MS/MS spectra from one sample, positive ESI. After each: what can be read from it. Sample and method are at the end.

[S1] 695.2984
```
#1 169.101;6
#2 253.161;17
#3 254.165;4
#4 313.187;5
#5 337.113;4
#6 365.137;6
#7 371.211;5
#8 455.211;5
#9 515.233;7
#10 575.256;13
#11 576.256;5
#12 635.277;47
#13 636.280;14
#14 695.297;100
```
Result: Best ion formula, uncertain: C32H48NaO15+. This scan alone may not settle the call. Estimated probability 0.61. Eluted at 5.5 min.
Fragment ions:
253.161 = C18H21O+
313.187 = C13H29O8+
371.211 = C19H31O7+
575.256 = C30H39O11+
695.297 = C32H48NaO15+ (precursor)

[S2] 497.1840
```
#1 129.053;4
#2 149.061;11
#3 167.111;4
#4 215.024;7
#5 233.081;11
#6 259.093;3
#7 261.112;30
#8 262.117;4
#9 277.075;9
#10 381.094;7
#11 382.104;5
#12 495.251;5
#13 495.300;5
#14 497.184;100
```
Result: C25H30NaO9+; most likely C25H30O9 as [M+Na]+. No structure assigned. Likely class: Benzene and substituted derivatives. This scan alone may not settle the call. Estimated probability 0.82. Eluted at 5.6 min.
Fragment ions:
129.053 = C4H10NaO3+
149.061 = C9H9O2+
259.093 = C13H16NaO4+
277.075 = C14H13O6+
381.094 = C19H18NaO7+
497.184 = C25H30NaO9+ (precursor)

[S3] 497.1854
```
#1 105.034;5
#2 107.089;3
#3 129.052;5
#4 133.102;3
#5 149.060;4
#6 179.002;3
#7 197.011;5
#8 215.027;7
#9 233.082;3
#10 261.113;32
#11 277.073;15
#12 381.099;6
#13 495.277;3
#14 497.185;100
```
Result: C25H30NaO9+; most likely C25H30O9 as [M+Na]+. No structure assigned. This scan alone may not settle the call. Estimated probability 0.80. Eluted at 5.6 min.
Fragment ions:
105.034 = C7H5O+
129.052 = C4H10NaO3+
133.102 = C10H13+
149.060 = C9H9O2+
197.011 = C8H5O6+
233.082 = C13H13O4+
381.099 = C19H18NaO7+
497.185 = C25H30NaO9+ (precursor)

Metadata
Organism or sample type: Homo sapiens
Mass spectrometer: maXis
Study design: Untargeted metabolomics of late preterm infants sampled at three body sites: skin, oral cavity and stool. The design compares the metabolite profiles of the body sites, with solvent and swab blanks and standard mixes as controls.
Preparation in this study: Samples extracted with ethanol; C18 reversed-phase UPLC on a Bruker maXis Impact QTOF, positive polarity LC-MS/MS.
This injection: material: feces; clinical group: healthy late preterm infant; method: C18 RP-UPLC maXis Impact positive mode
